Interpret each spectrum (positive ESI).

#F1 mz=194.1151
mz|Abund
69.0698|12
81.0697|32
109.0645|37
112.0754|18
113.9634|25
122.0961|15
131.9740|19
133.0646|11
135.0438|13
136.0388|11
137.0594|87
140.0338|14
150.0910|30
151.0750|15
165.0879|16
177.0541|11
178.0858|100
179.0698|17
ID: Fragments with one fitting formula: 150.0910 C9H12NO+, 122.0961 C8H12N+, 112.0754 C6H10NO+, 81.0697 C6H9+, 69.0698 C5H9+. No formula scored well. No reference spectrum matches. Elutes at 2.8 min.

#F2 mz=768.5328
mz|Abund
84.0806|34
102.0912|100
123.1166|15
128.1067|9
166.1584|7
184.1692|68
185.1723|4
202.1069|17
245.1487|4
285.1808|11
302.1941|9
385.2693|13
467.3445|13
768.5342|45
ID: Fragments with one fitting formula: 166.1584 C11H20N+, 128.1067 C7H14NO+, 123.1166 C9H15+, 102.0912 C5H12NO+, 84.0806 C5H10N+. Commonly read as 84.0806 (lysine or pipecolate immonium), though other structures fit. No formula scored well. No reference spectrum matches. Elutes at 2.6 min.

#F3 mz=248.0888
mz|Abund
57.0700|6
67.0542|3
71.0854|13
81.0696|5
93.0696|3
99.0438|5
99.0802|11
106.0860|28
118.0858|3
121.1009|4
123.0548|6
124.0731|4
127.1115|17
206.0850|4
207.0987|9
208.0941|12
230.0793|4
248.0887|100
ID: Tentative composition C11H15NNaO4+. Confidence 0.56. Elutes at 2.8 min.
Peak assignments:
248.0887 = C11H15NNaO4+ precursor
230.0793 = C11H13NNaO3+ (loss of H2O)
127.1115 = C8H15O+
124.0731 = C5H11NNaO+
121.1009 = C9H13+
118.0858 = C5H12NO2+
106.0860 = C4H12NO2+
99.0802 = C6H11O+
99.0438 = C5H7O2+
93.0696 = C7H9+
81.0696 = C6H9+
71.0854 = C5H11+
67.0542 = C5H7+
57.0700 = C4H9+

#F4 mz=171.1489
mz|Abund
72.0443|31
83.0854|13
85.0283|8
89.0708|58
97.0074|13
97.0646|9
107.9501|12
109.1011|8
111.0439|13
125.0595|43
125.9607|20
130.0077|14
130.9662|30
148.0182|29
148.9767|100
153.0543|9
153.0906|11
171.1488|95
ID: Tentative composition C9H19N2O+. Much of the strong signal is not assigned to this ion. Elutes at 2.6 min.

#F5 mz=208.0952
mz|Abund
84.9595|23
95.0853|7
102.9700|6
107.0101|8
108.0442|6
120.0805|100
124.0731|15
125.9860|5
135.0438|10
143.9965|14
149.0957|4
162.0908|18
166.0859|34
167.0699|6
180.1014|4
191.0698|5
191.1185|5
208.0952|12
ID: Likely N-acetylphenylalanine, CC(=O)NC(Cc1ccccc1)C(=O)O (C11H13NO3, [M+H]+). Confidence 0.88. Elutes at 2.8 min.
Peak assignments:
208.0952 = C11H14NO3+ precursor
191.0698 = C11H11O3+ (loss of NH3)
180.1014 = C10H14NO2+ (loss of CO)
167.0699 = C9H11O3+ (loss of C2H3N)
166.0859 = C9H12NO2+ (loss of C2H2O)
162.0908 = C10H12NO+ (loss of CH2O2)
149.0957 = C10H13O+ (loss of CHNO2)
135.0438 = C8H7O2+ (loss of C3H7NO)
120.0805 = C8H10N+ phenylalanine immonium
108.0442 = C6H6NO+
95.0853 = C7H11+
Ranked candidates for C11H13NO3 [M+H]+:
N-acetylphenylalanine, CC(=O)NC(Cc1ccccc1)C(=O)O: 0.88
something else: 0.12

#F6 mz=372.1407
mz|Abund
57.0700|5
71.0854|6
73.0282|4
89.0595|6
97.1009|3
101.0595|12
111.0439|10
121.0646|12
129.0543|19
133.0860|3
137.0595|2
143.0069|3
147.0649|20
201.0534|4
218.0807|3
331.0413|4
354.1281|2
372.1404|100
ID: Tentative composition C18H23NNaO6+. This ion alone may not settle the call. Confidence 0.87. Elutes at 2.9 min.
Peak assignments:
372.1404 = C18H23NNaO6+ precursor
218.0807 = C12H12NO3+
201.0534 = C12H9O3+
147.0649 = C6H11O4+
137.0595 = C8H9O2+
133.0860 = C6H13O3+
129.0543 = C6H9O3+
121.0646 = C8H9O+
111.0439 = C6H7O2+
101.0595 = C5H9O2+
97.1009 = C7H13+
89.0595 = C4H9O2+
73.0282 = C3H5O2+
71.0854 = C5H11+
57.0700 = C4H9+

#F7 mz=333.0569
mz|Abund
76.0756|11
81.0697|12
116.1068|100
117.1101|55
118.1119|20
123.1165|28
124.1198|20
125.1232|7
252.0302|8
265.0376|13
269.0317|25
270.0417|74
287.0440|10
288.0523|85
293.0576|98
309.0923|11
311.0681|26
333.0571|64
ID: Tentative composition C14H14NaO8+. This ion alone may not settle the call. Much of the strong signal is not assigned to this ion. Elutes at 2.8 min.

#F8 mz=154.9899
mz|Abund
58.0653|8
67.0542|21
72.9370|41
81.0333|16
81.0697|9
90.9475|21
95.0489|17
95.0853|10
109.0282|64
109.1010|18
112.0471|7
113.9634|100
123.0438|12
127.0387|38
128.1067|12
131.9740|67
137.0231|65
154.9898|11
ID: Reads as iron adduct ion (FeC4H7N2O+). Confidence 0.93. Elutes at 2.7 min.

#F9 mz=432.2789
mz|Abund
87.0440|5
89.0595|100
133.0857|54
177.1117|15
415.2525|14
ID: Likely Nonaethylene glycol, OCCOCCOCCOCCOCCOCCOCCOCCOCCO (C18H38O10, [M+NH4]+). Confidence 0.88. Elutes at 2.9 min.
Peak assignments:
415.2525 = C18H39O10+ (loss of NH3)
177.1117 = C8H17O4+ (*CCOCCOCCOCCO)
133.0857 = C6H13O3+ (*CCOCCOCCO)
89.0595 = C4H9O2+ (*CCOCCO)
87.0440 = C4H7O2+
Ranked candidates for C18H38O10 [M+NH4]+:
Nonaethylene glycol, OCCOCCOCCOCCOCCOCCOCCOCCOCCO: 0.88
something else: 0.12

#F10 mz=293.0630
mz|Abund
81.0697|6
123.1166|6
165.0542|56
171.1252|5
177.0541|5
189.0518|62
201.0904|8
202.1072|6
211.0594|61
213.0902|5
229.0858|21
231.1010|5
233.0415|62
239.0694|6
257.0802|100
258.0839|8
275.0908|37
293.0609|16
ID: Tentative composition C12H14NaO7+. Confidence 0.63. Elutes at 2.8 min.
Peak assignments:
293.0609 = C12H14NaO7+ precursor
233.0415 = C10H10NaO5+ (loss of C2H4O2)
211.0594 = C10H11O5+ (loss of C2H3NaO2)
189.0518 = C9H10NaO3+
177.0541 = C10H9O3+
165.0542 = C9H9O3+
81.0697 = C6H9+

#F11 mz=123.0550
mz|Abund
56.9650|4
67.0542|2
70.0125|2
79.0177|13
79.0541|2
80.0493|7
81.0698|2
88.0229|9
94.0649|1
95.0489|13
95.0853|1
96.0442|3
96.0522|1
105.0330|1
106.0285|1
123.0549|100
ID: Composition C6H7N2O+; not identified further. Elutes at 2.5 min.

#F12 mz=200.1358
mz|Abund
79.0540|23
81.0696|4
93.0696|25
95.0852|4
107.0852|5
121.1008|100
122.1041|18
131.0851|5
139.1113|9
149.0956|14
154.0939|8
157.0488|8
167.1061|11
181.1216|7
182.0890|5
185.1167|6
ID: Likely formula C11H18O3 ([M+H]+, ion C11H19O3+). What was isolated is the M+1 isotope of that ion. Confidence 0.89. Elutes at 2.7 min.

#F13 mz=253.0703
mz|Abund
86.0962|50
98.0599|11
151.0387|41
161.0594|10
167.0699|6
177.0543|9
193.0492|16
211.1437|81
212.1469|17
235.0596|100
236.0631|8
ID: Neutral losses: H2O to 235.0596, C2H4O2 to 193.0492. Fragments with one fitting formula: 98.0599 C5H8NO+. No formula scored well. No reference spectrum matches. Elutes at 2.8 min.

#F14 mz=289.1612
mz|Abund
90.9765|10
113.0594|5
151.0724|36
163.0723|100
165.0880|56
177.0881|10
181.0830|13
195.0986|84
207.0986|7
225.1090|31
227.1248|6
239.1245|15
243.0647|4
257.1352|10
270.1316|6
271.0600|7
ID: Tentative composition C10H21N6O4+. Confidence 0.81. Elutes at 2.6 min.
Peak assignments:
257.1352 = C9H17N6O3+ (loss of CH4O)
239.1245 = C9H15N6O2+ (loss of CH6O2)
227.1248 = C8H15N6O2+ (loss of C2H6O2)
225.1090 = C8H13N6O2+ (loss of C2H8O2)
207.0986 = C8H11N6O+ (loss of C2H10O3)
195.0986 = C7H11N6O+ (loss of C3H10O3)
177.0881 = C7H9N6+
113.0594 = C6H9O2+

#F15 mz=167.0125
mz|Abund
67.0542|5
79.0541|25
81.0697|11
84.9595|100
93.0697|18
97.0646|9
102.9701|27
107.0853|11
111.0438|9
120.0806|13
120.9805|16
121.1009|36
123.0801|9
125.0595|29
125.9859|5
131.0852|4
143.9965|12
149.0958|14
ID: Reads as calcium adduct ion (CaC5H7N2O2+). A better scan would help confirm this. Confidence 0.87. Elutes at 2.8 min.

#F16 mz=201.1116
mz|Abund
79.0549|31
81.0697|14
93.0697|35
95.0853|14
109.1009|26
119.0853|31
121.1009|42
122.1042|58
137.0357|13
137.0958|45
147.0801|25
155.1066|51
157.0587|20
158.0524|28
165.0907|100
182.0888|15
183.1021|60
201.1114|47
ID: Likely formula C10H16O4 ([M+H]+, ion C10H17O4+). Confidence 0.86. Elutes at 2.8 min.
Peak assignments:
201.1114 = C10H17O4+ precursor
183.1021 = C10H15O3+ (loss of H2O)
165.0907 = C10H13O2+ (loss of 2 H2O)
155.1066 = C9H15O2+ (loss of CH2O2)
147.0801 = C10H11O+ (loss of 3 H2O)
137.0958 = C9H13O+ (loss of CH2O2 + H2O)
121.1009 = C9H13+ (loss of CH4O4)
119.0853 = C9H11+ (loss of CH6O4)
109.1009 = C8H13+ (loss of C2H4O4)
95.0853 = C7H11+
93.0697 = C7H9+
81.0697 = C6H9+
79.0549 = C6H7+

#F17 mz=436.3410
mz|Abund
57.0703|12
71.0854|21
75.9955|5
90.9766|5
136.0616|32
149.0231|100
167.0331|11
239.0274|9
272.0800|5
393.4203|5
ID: Likely formula C26H42O4 ([M+NH4]+, ion C26H46NO4+). Confidence 0.89. Elutes at 2.6 min.
Peak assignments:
167.0331 = C8H7O4+
149.0231 = C8H5O3+
71.0854 = C5H11+
57.0703 = C4H9+
Ranked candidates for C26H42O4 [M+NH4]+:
Dinonyl phthalate, CCCCCCCCCOC(=O)c1ccccc1C(=O)OCCCCCCCCC: 0.11
Octyl decyl phthalate, CCCCCCCCCCOC(=O)c1ccccc1C(=O)OCCCCCCCC: 0.05
1-O-heptyl 2-O-undecyl benzene-1,2-dicarboxylate, CCCCCCCCCCCOC(=O)c1ccccc1C(=O)OCCCCCCC: 0.04
bis(2-ethylheptyl) benzene-1,2-dicarboxylate, CCCCCC(CC)COC(=O)c1ccccc1C(=O)OCC(CC)CCCCC: 0.03
something else: 0.77

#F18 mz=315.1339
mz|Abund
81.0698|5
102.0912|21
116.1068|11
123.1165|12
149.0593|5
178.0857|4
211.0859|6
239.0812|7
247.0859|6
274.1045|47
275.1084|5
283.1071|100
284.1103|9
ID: Tentative composition C17H19N2O4+. Confidence 0.78. Elutes at 2.9 min.
Peak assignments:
283.1071 = C16H15N2O3+ (loss of CH4O)
247.0859 = C16H11N2O+ (loss of CH8O3)
239.0812 = C14H11N2O2+ (loss of C3H8O2)
211.0859 = C13H11N2O+
178.0857 = C10H12NO2+
149.0593 = C9H9O2+
123.1165 = C9H15+
102.0912 = C5H12NO+
81.0698 = C6H9+

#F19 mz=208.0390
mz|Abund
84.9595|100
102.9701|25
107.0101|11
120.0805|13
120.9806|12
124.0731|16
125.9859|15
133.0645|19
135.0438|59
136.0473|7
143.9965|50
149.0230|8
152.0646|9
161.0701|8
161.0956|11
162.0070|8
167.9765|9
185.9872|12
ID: Reads as calcium adduct ion (CaC7H10N3O2+). Confidence 0.61. Elutes at 2.6 min.

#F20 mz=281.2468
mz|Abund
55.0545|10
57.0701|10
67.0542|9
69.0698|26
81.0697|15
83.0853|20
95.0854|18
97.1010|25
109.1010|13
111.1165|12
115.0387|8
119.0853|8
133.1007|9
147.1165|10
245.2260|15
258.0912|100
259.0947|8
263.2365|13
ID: Composition C18H33O2+; not identified further. Confidence 1.00. Elutes at 2.8 min.
Peak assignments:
263.2365 = C18H31O+ (loss of H2O)
245.2260 = C18H29+ (loss of 2 H2O)
147.1165 = C11H15+
133.1007 = C10H13+
119.0853 = C9H11+
111.1165 = C8H15+
109.1010 = C8H13+
97.1010 = C7H13+
95.0854 = C7H11+
83.0853 = C6H11+
81.0697 = C6H9+
69.0698 = C5H9+
67.0542 = C5H7+
57.0701 = C4H9+
55.0545 = C4H7+

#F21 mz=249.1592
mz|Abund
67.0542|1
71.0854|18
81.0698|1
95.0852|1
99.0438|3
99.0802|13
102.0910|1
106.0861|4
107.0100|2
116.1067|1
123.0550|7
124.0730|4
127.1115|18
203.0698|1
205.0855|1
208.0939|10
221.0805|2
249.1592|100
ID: Tentative composition C14H21N2O2+. This ion alone may not settle the call. Confidence 0.56. Elutes at 2.8 min.
Peak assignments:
249.1592 = C14H21N2O2+ precursor
127.1115 = C8H15O+
123.0550 = C6H7N2O+
116.1067 = C6H14NO+
106.0861 = C4H12NO2+
102.0910 = C5H12NO+
99.0802 = C6H11O+
99.0438 = C5H7O2+
95.0852 = C7H11+
81.0698 = C6H9+
71.0854 = C5H11+
67.0542 = C5H7+

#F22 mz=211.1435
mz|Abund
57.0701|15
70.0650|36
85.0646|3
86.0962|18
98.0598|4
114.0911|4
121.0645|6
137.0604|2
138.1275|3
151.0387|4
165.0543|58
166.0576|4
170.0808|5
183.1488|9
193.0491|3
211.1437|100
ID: Likely formula C11H18N2O2 ([M+H]+, ion C11H19N2O2+). Confidence 0.95. Elutes at 2.7 min.
Peak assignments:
211.1437 = C11H19N2O2+ precursor
183.1488 = C10H19N2O+ (loss of CO)
138.1275 = C9H16N+ (loss of C2H3NO2)
137.0604 = C8H9O2+ (loss of C3H10N2)
121.0645 = C8H9O+ (loss of C3H10N2O)
114.0911 = C6H12NO+ (loss of C5H7NO)
98.0598 = C5H8NO+
86.0962 = C5H12N+
85.0646 = C5H9O+
70.0650 = C4H8N+
57.0701 = C4H9+
Ranked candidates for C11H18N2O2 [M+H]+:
Cyclo(proline-leucine), CC(C)CC1NC(=O)C2CCCN2C1=O: 0.28
something else: 0.72

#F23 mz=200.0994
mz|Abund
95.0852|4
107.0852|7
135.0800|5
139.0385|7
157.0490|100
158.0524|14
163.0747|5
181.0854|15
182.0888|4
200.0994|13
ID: Likely formula C10H14O4 ([M+H]+, ion C10H15O4+). What was isolated is the M+1 isotope of that ion. Confidence 0.92. Elutes at 2.9 min.

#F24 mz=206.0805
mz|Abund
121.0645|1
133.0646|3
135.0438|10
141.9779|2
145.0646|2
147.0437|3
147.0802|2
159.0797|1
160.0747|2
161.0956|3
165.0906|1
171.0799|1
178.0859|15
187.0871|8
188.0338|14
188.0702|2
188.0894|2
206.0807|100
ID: Tentative composition C11H12NO3+. Confidence 0.88. Elutes at 2.7 min.
Peak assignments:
206.0807 = C11H12NO3+ precursor
188.0702 = C11H10NO2+ (loss of H2O)
178.0859 = C10H12NO2+ (loss of CO)
160.0747 = C10H10NO+ (loss of CH2O2)
147.0802 = C10H11O+ (loss of CHNO2)
147.0437 = C9H7O2+ (loss of C2H5NO)
145.0646 = C10H9O+ (loss of CH3NO2)
135.0438 = C8H7O2+ (loss of C3H5NO)
133.0646 = C9H9O+ (loss of C2H3NO2)
121.0645 = C8H9O+ (loss of C3H3NO2)

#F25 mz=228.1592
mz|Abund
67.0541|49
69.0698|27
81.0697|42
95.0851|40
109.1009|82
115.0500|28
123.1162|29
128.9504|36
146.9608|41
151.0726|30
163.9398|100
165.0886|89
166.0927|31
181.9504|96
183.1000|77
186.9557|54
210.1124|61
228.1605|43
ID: Composition C12H22NO3+; not identified further. A better scan would help confirm this. Elutes at 2.9 min.

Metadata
Acquired on: Q Exactive
Run type: blank
Method: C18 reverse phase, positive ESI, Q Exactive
Dataset: Chemical and Genetic Fungal Diversity
